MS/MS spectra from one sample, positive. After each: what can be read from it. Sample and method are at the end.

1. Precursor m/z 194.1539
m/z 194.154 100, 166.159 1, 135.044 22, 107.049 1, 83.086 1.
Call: Small ions: 166.159 C11H20N+, 107.049 C7H7O+. No confident formula. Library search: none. tR 482 s.

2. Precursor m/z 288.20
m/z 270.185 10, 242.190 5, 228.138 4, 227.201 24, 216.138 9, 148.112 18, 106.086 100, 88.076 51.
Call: Small ions: 106.086 C4H12NO2+, 88.076 C4H10NO+. No confident formula. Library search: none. tR 582 s.

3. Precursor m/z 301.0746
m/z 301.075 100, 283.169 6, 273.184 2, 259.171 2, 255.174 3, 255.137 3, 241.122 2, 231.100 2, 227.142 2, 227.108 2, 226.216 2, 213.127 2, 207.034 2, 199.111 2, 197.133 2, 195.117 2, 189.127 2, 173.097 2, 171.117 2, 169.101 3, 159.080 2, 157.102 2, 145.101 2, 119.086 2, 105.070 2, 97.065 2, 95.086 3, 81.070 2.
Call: Small ions: 169.101 C13H13+, 157.102 C12H13+, 145.101 C11H13+, 119.086 C9H11+, 105.070 C8H9+, 97.065 C6H9O+, 95.086 C7H11+, 81.070 C6H9+. No confident formula. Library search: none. tR 503 s.

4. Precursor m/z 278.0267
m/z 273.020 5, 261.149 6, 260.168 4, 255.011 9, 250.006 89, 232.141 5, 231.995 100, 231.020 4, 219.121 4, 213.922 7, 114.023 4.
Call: Reads as metal adduct ion. (p = 0.59). tR 506 s.

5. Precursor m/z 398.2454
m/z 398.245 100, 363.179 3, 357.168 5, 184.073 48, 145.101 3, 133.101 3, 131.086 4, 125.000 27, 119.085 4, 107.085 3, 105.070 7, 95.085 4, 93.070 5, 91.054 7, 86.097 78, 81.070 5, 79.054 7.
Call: Small ions: 105.070 C8H9+, 95.085 C7H11+, 93.070 C7H9+, 91.054 C7H7+, 86.097 C5H12N+, 81.070 C6H9+, 79.054 C6H7+. No confident formula. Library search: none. tR 488 s.

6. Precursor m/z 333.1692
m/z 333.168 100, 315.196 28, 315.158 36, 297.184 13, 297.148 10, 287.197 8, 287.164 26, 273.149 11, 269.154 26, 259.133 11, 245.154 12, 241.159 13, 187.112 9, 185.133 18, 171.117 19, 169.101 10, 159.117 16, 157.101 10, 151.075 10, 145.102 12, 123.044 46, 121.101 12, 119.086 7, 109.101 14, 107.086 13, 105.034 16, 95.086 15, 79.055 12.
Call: Small ions: 171.117 C13H15+, 169.101 C13H13+, 159.117 C12H15+, 157.101 C12H13+, 145.102 C11H13+, 123.044 C7H7O2+, 121.101 C9H13+, 119.086 C9H11+, 109.101 C8H13+, 107.086 C8H11+, 95.086 C7H11+, 79.055 C6H7+. No confident formula. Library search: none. tR 486 s.

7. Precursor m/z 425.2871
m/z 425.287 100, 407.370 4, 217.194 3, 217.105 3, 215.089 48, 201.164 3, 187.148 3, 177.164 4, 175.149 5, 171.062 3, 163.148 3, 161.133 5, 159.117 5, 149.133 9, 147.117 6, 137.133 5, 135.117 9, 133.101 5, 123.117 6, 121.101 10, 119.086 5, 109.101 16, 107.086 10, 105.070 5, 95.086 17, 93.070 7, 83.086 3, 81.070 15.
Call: Small ions: 163.148 C12H19+, 161.133 C12H17+, 159.117 C12H15+, 149.133 C11H17+, 147.117 C11H15+, 137.133 C10H17+, 135.117 C10H15+, 133.101 C10H13+, 123.117 C9H15+, 121.101 C9H13+, 119.086 C9H11+, 109.101 C8H13+, 107.086 C8H11+, 105.070 C8H9+, 95.086 C7H11+, 93.070 C7H9+, 83.086 C6H11+, 81.070 C6H9+. No confident formula. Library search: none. tR 584 s.

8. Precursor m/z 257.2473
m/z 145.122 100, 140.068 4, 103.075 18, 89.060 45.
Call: Small ions: 145.122 C8H17O2+, 103.075 C5H11O2+, 89.060 C4H9O2+. Commonly read as 89.060 (polyethylene glycol unit), though other structures fit. No confident formula. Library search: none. tR 575 s.

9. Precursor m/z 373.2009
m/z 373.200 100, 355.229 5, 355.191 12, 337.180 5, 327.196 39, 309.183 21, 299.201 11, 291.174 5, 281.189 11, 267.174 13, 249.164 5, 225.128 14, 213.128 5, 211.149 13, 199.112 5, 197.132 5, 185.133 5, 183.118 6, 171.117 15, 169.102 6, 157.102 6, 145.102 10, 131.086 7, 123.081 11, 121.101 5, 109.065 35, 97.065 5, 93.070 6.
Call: Small ions: 171.117 C13H15+, 169.102 C13H13+, 157.102 C12H13+, 131.086 C10H11+, 123.081 C8H11O+, 121.101 C9H13+, 109.065 C7H9O+, 97.065 C6H9O+, 93.070 C7H9+. No confident formula. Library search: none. tR 553 s.

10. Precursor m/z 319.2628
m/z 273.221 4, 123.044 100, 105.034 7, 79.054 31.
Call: Small ions: 123.044 C7H7O2+, 79.054 C6H7+. No confident formula. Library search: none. tR 587 s.

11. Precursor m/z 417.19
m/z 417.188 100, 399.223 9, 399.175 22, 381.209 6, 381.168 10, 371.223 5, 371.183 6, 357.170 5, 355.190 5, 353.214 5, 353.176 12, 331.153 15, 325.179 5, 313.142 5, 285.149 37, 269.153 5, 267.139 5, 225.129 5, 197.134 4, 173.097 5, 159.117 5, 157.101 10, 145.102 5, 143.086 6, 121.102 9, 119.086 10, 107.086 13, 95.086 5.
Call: Small ions: 159.117 C12H15+, 157.101 C12H13+, 145.102 C11H13+, 143.086 C11H11+, 121.102 C9H13+, 119.086 C9H11+, 107.086 C8H11+, 95.086 C7H11+. No confident formula. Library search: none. tR 481 s.

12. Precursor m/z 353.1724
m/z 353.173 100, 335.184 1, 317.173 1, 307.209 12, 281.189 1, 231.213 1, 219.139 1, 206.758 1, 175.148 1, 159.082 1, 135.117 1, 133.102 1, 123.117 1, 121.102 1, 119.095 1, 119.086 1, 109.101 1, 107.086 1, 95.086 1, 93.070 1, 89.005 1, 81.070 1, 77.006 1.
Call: Small ions: 135.117 C10H15+, 133.102 C10H13+, 123.117 C9H15+, 121.102 C9H13+, 119.086 C9H11+, 109.101 C8H13+, 107.086 C8H11+, 95.086 C7H11+, 93.070 C7H9+, 81.070 C6H9+. No confident formula. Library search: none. tR 538 s.

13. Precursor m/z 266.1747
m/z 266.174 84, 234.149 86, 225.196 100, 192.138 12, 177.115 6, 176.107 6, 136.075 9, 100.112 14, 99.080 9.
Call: Small ions: 136.075 C8H10NO+, 100.112 C6H14N+, 99.080 C6H11O+. No confident formula. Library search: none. tR 510 s.

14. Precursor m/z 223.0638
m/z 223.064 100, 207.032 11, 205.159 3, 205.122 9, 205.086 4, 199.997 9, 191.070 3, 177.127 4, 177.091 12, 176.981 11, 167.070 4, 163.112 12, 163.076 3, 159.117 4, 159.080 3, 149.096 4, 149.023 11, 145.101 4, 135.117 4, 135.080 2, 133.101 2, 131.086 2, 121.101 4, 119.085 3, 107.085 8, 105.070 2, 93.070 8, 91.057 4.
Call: Small ions: 131.086 C10H11+, 119.085 C9H11+, 107.085 C8H11+, 105.070 C8H9+, 93.070 C7H9+. No confident formula. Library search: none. tR 489 s.

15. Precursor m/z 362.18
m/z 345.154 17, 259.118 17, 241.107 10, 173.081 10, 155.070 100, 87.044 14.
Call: Small ions: 173.081 C8H13O4+, 155.070 C8H11O3+, 87.044 C4H7O2+. No confident formula. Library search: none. tR 487 s.

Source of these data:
Source given for the study: Pseudonitzschia
Acquired on: Q-Exactive
Dataset: Pseudonitzschia Metabolomes
Accession: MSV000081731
